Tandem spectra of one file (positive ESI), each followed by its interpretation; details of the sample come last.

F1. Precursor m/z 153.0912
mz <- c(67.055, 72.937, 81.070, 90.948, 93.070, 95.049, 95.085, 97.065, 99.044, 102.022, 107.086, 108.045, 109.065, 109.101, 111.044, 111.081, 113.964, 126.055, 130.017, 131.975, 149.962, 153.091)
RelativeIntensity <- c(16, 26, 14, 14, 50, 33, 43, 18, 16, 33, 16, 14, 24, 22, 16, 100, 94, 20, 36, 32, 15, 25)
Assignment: Ion C9H13O2+, likely [M+H]+ of C9H12O2; structure open. Estimated probability 0.78. Eluted at 2.6 min.
Chance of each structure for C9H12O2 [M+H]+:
2-Propenyl 2,4-hexadienoate, C=CCOC(=O)C=CC=CC, p=0.08
4-(5-methyl-2-furanyl)-2-butanone, CC(=O)CCc1ccc(C)o1, p=0.03
none of these, p=0.89
Fragment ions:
67.055 C5H7+ (C4H6O2 lost)
81.070 C6H9+ (C3H4O2 lost)
93.070 C7H9+ (C2H4O2 lost)
95.049 C6H7O+ (C3H6O lost)
95.085 C7H11+ (C2H2O2 lost)
97.065 C6H9O+ (C3H4O lost)
99.044 C5H7O2+ (C4H6 lost)
107.086 C8H11+ (CH2O2 lost)
109.065 C7H9O+ (C2H4O lost)
109.101 C8H13+ (CO2 lost)
111.044 C6H7O2+ (C3H6 lost)
111.081 C7H11O+ (C2H2O lost)
153.091 C9H13O2+ (precursor)

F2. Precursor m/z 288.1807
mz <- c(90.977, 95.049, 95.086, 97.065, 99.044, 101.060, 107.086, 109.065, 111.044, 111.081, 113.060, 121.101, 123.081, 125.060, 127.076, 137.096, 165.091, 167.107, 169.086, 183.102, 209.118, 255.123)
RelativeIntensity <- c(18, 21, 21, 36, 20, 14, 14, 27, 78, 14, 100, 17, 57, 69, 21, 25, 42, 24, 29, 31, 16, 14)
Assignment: Ion C14H26NO5+, likely [M+NH4]+ of C14H22O5; structure open. Estimated probability 0.77. Eluted at 2.7 min.
Fragment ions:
95.049 C6H7O+
95.086 C7H11+
97.065 C6H9O+
99.044 C5H7O2+
101.060 C5H9O2+
107.086 C8H11+
109.065 C7H9O+
111.044 C6H7O2+
111.081 C7H11O+
113.060 C6H9O2+
121.101 C9H13+
125.060 C7H9O2+
127.076 C7H11O2+
137.096 C9H13O+
167.107 C10H15O2+
169.086 C9H13O3+
183.102 C10H15O3+
209.118 C12H17O3+ (C2H9NO2 lost)

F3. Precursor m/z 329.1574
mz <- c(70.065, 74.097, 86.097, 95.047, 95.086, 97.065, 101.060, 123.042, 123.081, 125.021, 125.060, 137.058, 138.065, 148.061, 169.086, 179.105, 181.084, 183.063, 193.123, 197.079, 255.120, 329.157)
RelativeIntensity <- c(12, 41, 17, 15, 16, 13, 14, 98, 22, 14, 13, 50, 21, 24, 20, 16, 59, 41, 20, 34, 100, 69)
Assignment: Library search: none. Formula: undetermined. Fragments with one fitting formula: 125.060 C7H9O2+, 101.060 C5H9O2+, 97.065 C6H9O+, 95.086 C7H11+, 86.097 C5H12N+, 74.097 C4H12N+, 70.065 C4H8N+. Commonly read as 86.097 (leucine or isoleucine immonium), though other structures fit. Eluted at 2.7 min.

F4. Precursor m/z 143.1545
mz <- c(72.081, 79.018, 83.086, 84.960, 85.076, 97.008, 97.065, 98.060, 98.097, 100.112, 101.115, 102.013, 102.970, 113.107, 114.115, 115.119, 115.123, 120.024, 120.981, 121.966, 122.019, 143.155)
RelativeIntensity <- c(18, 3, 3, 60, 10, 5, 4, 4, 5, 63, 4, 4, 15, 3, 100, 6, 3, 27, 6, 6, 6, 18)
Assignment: Ion C8H19N2+, likely [M+H]+ of C8H18N2; structure open. Estimated probability 0.74. Eluted at 2.7 min.
Fragment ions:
72.081 C4H10N+ (C4H9N lost)
85.076 C4H9N2+ (C4H10 lost)
98.097 C6H12N+ (C2H7N lost)
100.112 C6H14N+ (C2H5N lost)
143.155 C8H19N2+ (precursor)

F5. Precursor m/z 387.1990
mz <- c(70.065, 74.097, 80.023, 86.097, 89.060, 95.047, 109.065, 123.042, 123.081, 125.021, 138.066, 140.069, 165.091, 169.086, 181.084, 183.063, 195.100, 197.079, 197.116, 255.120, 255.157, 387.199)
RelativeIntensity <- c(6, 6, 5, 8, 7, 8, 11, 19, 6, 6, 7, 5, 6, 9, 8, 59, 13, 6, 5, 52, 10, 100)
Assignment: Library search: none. Formula: undetermined. Mass differences fit C5H8O4 to 255.157. Fragments with one fitting formula: 138.066 C6H8N3O+, 109.065 C7H9O+, 89.060 C4H9O2+, 86.097 C5H12N+, 74.097 C4H12N+, 70.065 C4H8N+. Eluted at 2.8 min.

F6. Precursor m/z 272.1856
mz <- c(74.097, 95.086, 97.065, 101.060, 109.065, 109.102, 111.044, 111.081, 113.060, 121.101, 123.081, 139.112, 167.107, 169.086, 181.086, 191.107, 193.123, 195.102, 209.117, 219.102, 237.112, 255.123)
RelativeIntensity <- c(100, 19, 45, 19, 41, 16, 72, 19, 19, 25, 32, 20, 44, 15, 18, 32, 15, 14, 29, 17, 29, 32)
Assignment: Ion formula probably C14H26NO4+. Estimated probability 0.59. Eluted at 2.8 min.
Fragment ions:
95.086 C7H11+
97.065 C6H9O+
101.060 C5H9O2+
109.065 C7H9O+
109.102 C8H13+
111.044 C6H7O2+
111.081 C7H11O+
113.060 C6H9O2+
121.101 C9H13+
139.112 C9H15O+
167.107 C10H15O2+
169.086 C9H13O3+
191.107 C12H15O2+ (C2H11NO2 lost)
193.123 C12H17O2+ (C2H9NO2 lost)
195.102 C11H15O3+ (C3H11NO lost)
209.117 C12H17O3+ (C2H9NO lost)

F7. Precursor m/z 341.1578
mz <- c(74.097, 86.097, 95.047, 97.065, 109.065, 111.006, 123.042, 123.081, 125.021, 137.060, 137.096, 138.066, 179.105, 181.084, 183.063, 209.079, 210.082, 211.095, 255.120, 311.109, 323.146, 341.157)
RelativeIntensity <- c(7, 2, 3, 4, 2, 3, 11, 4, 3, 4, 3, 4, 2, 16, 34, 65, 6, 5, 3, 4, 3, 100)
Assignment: Ion C15H26NaO7+, likely [M+Na]+ of C15H26O7; structure open. Estimated probability 0.79. Eluted at 2.9 min.
Fragment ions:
95.047 C4H8NaO+
97.065 C6H9O+
111.006 C3H4NaO3+
123.042 C5H8NaO2+
125.021 C4H6NaO3+
137.060 C8H9O2+
137.096 C9H13O+
181.084 C8H14NaO3+
183.063 C7H12NaO4+
209.079 C9H14NaO4+
211.095 C9H16NaO4+
255.120 C11H20NaO5+ (C4H6O2 lost)
323.146 C15H24NaO6+ (H2O lost)
341.157 C15H26NaO7+ (precursor)

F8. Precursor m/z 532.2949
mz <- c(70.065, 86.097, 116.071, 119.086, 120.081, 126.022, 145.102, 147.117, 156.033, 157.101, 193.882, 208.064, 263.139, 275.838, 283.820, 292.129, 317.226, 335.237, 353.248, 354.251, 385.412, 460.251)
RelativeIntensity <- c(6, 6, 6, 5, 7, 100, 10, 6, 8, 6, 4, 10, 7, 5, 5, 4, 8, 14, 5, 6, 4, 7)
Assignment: Ion formula probably C26H46NO8S+. Estimated probability 0.57. Eluted at 2.9 min.
Chance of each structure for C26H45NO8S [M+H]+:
CC(CCC(=O)NCCS(=O)(=O)O)C1CCC2(O)C3C(O)CC4CC(O)CC(O)C4(C)C3CCC12C, p=0.06
CC(CCC(=O)NCCS(=O)(=O)O)C1CCC2C3C(O)C(O)C4CC(O)C(O)CC4(C)C3CCC12C (in silico), p=0.05
CC(CCC(=O)NCCS(=O)(=O)O)C1CCC2C3C(O)CC4C(O)C(O)CCC4(C)C3CC(O)C12C, p=0.03
CC(CCC(=O)NCCS(=O)(=O)O)C1CCC2C3C(O)C(O)C4CC(O)CCC4(C)C3CC(O)C12C (in silico), p=0.03
none of these, p=0.83
Fragment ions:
70.065 C4H8N+
86.097 C5H12N+
116.071 C5H10NO2+
119.086 C9H11+
120.081 C8H10N+
126.022 C2H8NO3S+
145.102 C11H13+
147.117 C11H15+
156.033 C3H10NO4S+
157.101 C12H13+
208.064 C7H14NO4S+
317.226 C24H29+
335.237 C24H31O+
353.248 C24H33O2+
460.251 C26H38NO4S+ (H8O4 lost)

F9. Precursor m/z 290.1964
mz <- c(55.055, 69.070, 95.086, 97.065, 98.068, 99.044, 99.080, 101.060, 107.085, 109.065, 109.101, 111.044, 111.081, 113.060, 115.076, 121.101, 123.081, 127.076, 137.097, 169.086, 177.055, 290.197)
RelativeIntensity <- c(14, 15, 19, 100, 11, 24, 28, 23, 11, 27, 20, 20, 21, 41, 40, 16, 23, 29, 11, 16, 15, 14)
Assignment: Ion C14H28NO5+, likely [M+NH4]+ of C14H24O5; structure open. This scan alone may not settle the call. Estimated probability 0.81. Eluted at 3.0 min.
Fragment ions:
55.055 C4H7+
69.070 C5H9+
95.086 C7H11+
97.065 C6H9O+
99.044 C5H7O2+
99.080 C6H11O+
101.060 C5H9O2+
107.085 C8H11+
109.065 C7H9O+
109.101 C8H13+
111.044 C6H7O2+
111.081 C7H11O+
113.060 C6H9O2+
115.076 C6H11O2+
121.101 C9H13+
127.076 C7H11O2+
137.097 C9H13O+
290.197 C14H28NO5+ (precursor)

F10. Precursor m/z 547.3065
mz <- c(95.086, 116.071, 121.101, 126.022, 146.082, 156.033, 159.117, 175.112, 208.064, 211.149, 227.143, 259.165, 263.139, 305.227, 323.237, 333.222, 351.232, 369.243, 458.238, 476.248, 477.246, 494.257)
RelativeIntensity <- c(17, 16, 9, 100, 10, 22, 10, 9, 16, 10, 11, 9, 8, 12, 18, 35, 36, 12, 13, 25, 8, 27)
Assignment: Ion C26H47N2O8S+, likely [M+NH4]+ of C26H43NO8S; structure open. Likely class: Steroids and steroid derivatives. Estimated probability 0.74. Eluted at 3.0 min.
Fragment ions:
95.086 C7H11+
116.071 C5H10NO2+
121.101 C9H13+
126.022 C2H8NO3S+
146.082 C6H12NO3+
156.033 C3H10NO4S+
159.117 C12H15+
175.112 C12H15O+
208.064 C7H14NO4S+
211.149 C16H19+
227.143 C16H19O+
259.165 C12H23N2O4+
263.139 C14H19N2O3+
458.238 C26H36NO4S+ (H11NO4 lost)
476.248 C26H38NO5S+ (H9NO3 lost)
494.257 C26H40NO6S+ (2 H2O + NH3 lost)

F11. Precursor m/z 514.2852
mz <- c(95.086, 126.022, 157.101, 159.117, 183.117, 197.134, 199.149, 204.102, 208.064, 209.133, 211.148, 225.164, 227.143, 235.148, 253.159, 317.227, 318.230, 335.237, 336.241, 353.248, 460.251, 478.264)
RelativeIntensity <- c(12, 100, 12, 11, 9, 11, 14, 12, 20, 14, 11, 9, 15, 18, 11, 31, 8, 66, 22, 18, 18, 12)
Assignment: [M+H]+ of C26H43NO7S; best candidate, uncertain: 7-oxo-taurodeoxycholate, CC(CCC(=O)NCCS(=O)(=O)O)C1CCC2C3C(=O)CC4CC(O)CCC4(C)C3CC(O)C12C. Estimated probability 0.53. Eluted at 3.0 min.
Chance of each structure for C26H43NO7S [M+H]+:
7-oxo-taurodeoxycholate, CC(CCC(=O)NCCS(=O)(=O)O)C1CCC2C3C(=O)CC4CC(O)CCC4(C)C3CC(O)C12C, p=0.53
none of these, p=0.47
Fragment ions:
95.086 C7H11+
126.022 C2H8NO3S+
157.101 C12H13+
159.117 C12H15+
183.117 C14H15+
197.134 C15H17+
199.149 C15H19+
204.102 C12H14NO2+
208.064 C7H14NO4S+
209.133 C16H17+
211.148 C16H19+
225.164 C17H21+
227.143 C16H19O+
235.148 C18H19+
253.159 C18H21O+
317.227 C24H29+
335.237 C24H31O+
353.248 C24H33O2+
460.251 C26H38NO4S+ (3 H2O lost)
478.264 C26H40NO5S+ (2 H2O lost)

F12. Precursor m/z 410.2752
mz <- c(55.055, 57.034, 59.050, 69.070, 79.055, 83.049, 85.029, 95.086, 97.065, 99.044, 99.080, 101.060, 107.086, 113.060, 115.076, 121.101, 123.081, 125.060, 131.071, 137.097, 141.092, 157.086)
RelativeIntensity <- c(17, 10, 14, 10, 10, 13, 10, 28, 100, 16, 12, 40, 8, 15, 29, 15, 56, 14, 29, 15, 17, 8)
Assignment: Ion C19H40NO8+, likely [M+NH4]+ of C19H36O8; structure open. Estimated probability 0.81. Eluted at 3.0 min.
Fragment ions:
55.055 C4H7+
57.034 C3H5O+
59.050 C3H7O+
69.070 C5H9+
79.055 C6H7+
83.049 C5H7O+
85.029 C4H5O2+
95.086 C7H11+
97.065 C6H9O+
99.044 C5H7O2+
99.080 C6H11O+
101.060 C5H9O2+
107.086 C8H11+
113.060 C6H9O2+
115.076 C6H11O2+
121.101 C9H13+
125.060 C7H9O2+
131.071 C6H11O3+
137.097 C9H13O+
141.092 C8H13O2+
157.086 C8H13O3+

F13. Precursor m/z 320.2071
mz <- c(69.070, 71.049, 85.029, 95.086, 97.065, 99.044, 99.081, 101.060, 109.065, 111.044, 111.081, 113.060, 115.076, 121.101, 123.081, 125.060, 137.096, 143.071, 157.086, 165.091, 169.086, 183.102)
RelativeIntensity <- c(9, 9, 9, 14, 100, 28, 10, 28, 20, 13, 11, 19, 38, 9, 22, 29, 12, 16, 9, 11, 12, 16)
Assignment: Ion C15H30NO6+, likely [M+NH4]+ of C15H26O6; structure open. Estimated probability 0.80. Eluted at 3.1 min.
Fragment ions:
69.070 C5H9+
71.049 C4H7O+
85.029 C4H5O2+
95.086 C7H11+
97.065 C6H9O+
99.044 C5H7O2+
99.081 C6H11O+
101.060 C5H9O2+
109.065 C7H9O+
111.044 C6H7O2+
111.081 C7H11O+
113.060 C6H9O2+
115.076 C6H11O2+
121.101 C9H13+
125.060 C7H9O2+
137.096 C9H13O+
143.071 C7H11O3+
157.086 C8H13O3+
165.091 C10H13O2+
169.086 C9H13O3+

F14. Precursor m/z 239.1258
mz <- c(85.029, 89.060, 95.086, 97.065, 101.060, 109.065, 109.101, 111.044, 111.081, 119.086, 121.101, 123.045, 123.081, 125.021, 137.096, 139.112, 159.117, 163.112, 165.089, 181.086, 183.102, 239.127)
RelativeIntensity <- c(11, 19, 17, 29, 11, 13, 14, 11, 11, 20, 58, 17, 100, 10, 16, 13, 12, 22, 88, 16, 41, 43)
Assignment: Ion C11H20NaO4+, likely [M+Na]+ of C11H20O4; structure open. This scan alone may not settle the call. Estimated probability 0.81. Eluted at 3.1 min.
Fragment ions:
85.029 C4H5O2+
89.060 C4H9O2+
95.086 C7H11+
97.065 C6H9O+
101.060 C5H9O2+
109.065 C7H9O+
109.101 C8H13+
111.044 C6H7O2+
111.081 C7H11O+
119.086 C9H11+
121.101 C9H13+
123.045 C7H7O2+
125.021 C4H6NaO3+
137.096 C9H13O+
139.112 C9H15O+
163.112 C11H15O+ (H5NaO3 lost)
165.089 C8H14NaO2+ (C3H6O2 lost)
183.102 C10H15O3+ (CH5NaO lost)
239.127 C11H20NaO4+ (precursor)

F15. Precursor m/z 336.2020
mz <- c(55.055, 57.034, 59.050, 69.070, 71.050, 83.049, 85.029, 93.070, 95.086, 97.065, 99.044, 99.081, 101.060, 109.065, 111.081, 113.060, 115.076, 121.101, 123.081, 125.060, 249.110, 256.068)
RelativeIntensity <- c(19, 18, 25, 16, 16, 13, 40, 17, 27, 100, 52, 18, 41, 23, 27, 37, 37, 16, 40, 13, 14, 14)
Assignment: Ion C15H30NO7+, likely [M+NH4]+ of C15H26O7; structure open. Estimated probability 0.84. Eluted at 3.1 min.
Fragment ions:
55.055 C4H7+
57.034 C3H5O+
59.050 C3H7O+
69.070 C5H9+
71.050 C4H7O+
83.049 C5H7O+
85.029 C4H5O2+
93.070 C7H9+
95.086 C7H11+
97.065 C6H9O+
99.044 C5H7O2+
99.081 C6H11O+
101.060 C5H9O2+
109.065 C7H9O+
111.081 C7H11O+
113.060 C6H9O2+
115.076 C6H11O2+
121.101 C9H13+
125.060 C7H9O2+

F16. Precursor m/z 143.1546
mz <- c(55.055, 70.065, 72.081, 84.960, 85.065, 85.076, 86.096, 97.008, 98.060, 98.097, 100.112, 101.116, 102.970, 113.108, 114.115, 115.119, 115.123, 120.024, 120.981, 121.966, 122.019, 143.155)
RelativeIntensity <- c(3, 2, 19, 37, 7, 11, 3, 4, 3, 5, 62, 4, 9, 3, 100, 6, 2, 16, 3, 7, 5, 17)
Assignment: Ion C8H19N2+, likely [M+H]+ of C8H18N2; structure open. Estimated probability 0.73. Eluted at 3.1 min.
Fragment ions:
72.081 C4H10N+ (C4H9N lost)
85.076 C4H9N2+ (C4H10 lost)
98.097 C6H12N+ (C2H7N lost)
100.112 C6H14N+ (C2H5N lost)
143.155 C8H19N2+ (precursor)

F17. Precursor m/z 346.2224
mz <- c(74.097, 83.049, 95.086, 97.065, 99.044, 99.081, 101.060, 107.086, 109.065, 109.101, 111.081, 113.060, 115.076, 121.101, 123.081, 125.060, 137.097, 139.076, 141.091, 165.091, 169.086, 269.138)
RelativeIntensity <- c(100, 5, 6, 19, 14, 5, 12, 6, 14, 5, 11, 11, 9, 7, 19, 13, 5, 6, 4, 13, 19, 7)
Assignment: Ion formula probably C17H32NO6+. This scan alone may not settle the call. Estimated probability 0.88. Eluted at 3.1 min.
Fragment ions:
74.097 C4H12N+
83.049 C5H7O+
95.086 C7H11+
97.065 C6H9O+
99.044 C5H7O2+
99.081 C6H11O+
101.060 C5H9O2+
107.086 C8H11+
109.065 C7H9O+
109.101 C8H13+
111.081 C7H11O+
113.060 C6H9O2+
115.076 C6H11O2+
121.101 C9H13+
125.060 C7H9O2+
137.097 C9H13O+
139.076 C8H11O2+
141.091 C8H13O2+
165.091 C10H13O2+
169.086 C9H13O3+
269.138 C14H21O5+ (C3H11NO lost)

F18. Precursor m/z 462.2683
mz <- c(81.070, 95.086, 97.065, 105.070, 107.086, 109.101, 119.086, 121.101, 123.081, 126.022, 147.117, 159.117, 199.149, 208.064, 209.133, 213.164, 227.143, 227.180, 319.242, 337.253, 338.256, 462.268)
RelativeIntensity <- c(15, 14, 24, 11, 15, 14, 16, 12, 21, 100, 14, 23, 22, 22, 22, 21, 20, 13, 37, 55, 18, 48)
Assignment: Ion formula probably C26H40NO4S+. Possibly formed in the source. Estimated probability 0.64. Eluted at 3.2 min.
Fragment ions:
81.070 C6H9+
95.086 C7H11+
97.065 C6H9O+
105.070 C8H9+
107.086 C8H11+
109.101 C8H13+
119.086 C9H11+
121.101 C9H13+
126.022 C2H8NO3S+
147.117 C11H15+
159.117 C12H15+
199.149 C15H19+
208.064 C7H14NO4S+
209.133 C16H17+
213.164 C16H21+
227.143 C16H19O+
227.180 C17H23+
319.242 C24H31+
337.253 C24H33O+
462.268 C26H40NO4S+ (precursor)

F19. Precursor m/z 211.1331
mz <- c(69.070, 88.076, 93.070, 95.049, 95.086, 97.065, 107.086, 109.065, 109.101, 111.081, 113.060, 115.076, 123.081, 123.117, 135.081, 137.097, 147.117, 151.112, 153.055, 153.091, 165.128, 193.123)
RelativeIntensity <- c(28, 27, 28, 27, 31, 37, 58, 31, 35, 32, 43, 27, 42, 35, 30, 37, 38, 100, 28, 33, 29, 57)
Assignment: Ion C12H19O3+, likely [M+H]+ of C12H18O3; structure open. Estimated probability 0.81. Eluted at 3.2 min.
Fragment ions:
69.070 C5H9+
93.070 C7H9+
95.049 C6H7O+
95.086 C7H11+
97.065 C6H9O+
107.086 C8H11+
109.065 C7H9O+
109.101 C8H13+
111.081 C7H11O+
113.060 C6H9O2+ (C6H10O lost)
115.076 C6H11O2+ (C6H8O lost)
123.117 C9H15+ (C3H4O3 lost)
135.081 C9H11O+ (C3H8O2 lost)
137.097 C9H13O+ (C3H6O2 lost)
147.117 C11H15+ (CH2O2 + H2O lost)
151.112 C10H15O+ (C2H4O2 lost)
153.055 C8H9O3+ (C4H10 lost)
153.091 C9H13O2+ (C3H6O lost)
165.128 C11H17O+ (CH2O2 lost)
193.123 C12H17O2+ (H2O lost)

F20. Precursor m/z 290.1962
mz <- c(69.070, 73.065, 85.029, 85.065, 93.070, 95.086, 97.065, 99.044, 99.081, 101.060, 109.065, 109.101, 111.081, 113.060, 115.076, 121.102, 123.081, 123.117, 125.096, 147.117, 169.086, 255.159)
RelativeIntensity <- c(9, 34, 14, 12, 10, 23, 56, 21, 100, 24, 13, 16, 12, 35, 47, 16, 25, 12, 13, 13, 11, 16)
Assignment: Ion C14H28NO5+, likely [M+NH4]+ of C14H24O5; structure open. Estimated probability 0.87. Eluted at 3.3 min.
Fragment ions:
69.070 C5H9+
73.065 C4H9O+
85.029 C4H5O2+
85.065 C5H9O+
93.070 C7H9+
95.086 C7H11+
97.065 C6H9O+
99.044 C5H7O2+
99.081 C6H11O+
101.060 C5H9O2+
109.065 C7H9O+
109.101 C8H13+
111.081 C7H11O+
113.060 C6H9O2+
115.076 C6H11O2+
121.102 C9H13+
123.117 C9H15+
125.096 C8H13O+
147.117 C11H15+
255.159 C14H23O4+ (H2O + NH3 lost)

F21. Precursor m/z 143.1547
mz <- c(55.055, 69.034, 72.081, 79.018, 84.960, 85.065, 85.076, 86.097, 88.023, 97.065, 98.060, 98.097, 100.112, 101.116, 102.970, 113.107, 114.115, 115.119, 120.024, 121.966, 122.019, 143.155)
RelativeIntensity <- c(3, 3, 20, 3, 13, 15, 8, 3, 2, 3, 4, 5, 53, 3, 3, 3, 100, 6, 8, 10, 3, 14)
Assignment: Ion C8H19N2+, likely [M+H]+ of C8H18N2; structure open. Estimated probability 0.73. Eluted at 3.4 min.
Fragment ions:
72.081 C4H10N+ (C4H9N lost)
85.076 C4H9N2+ (C4H10 lost)
98.097 C6H12N+ (C2H7N lost)
100.112 C6H14N+ (C2H5N lost)
143.155 C8H19N2+ (precursor)

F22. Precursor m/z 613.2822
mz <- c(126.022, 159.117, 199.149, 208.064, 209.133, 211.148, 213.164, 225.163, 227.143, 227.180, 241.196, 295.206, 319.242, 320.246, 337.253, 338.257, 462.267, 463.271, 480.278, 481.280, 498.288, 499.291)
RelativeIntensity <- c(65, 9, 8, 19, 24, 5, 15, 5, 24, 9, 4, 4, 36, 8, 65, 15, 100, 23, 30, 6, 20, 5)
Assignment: Composition C26H49N2O10S2+; not identified further. Likely class: Steroids and steroid derivatives. Estimated probability 0.99. Eluted at 3.4 min.
Fragment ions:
126.022 C2H8NO3S+
159.117 C12H15+
199.149 C15H19+
208.064 C7H14NO4S+
211.148 C16H19+
213.164 C16H21+
227.143 C16H19O+
227.180 C17H23+
241.196 C18H25+

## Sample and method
Species: Mus musculus
Acquired on: Q Exactive
Study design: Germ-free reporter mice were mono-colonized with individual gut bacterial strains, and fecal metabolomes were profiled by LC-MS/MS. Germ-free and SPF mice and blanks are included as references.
Treatment: mono-colonized with Prevotella buccae
Material: feces
Study: Mono-Colonized GF Reporter Mice
MassIVE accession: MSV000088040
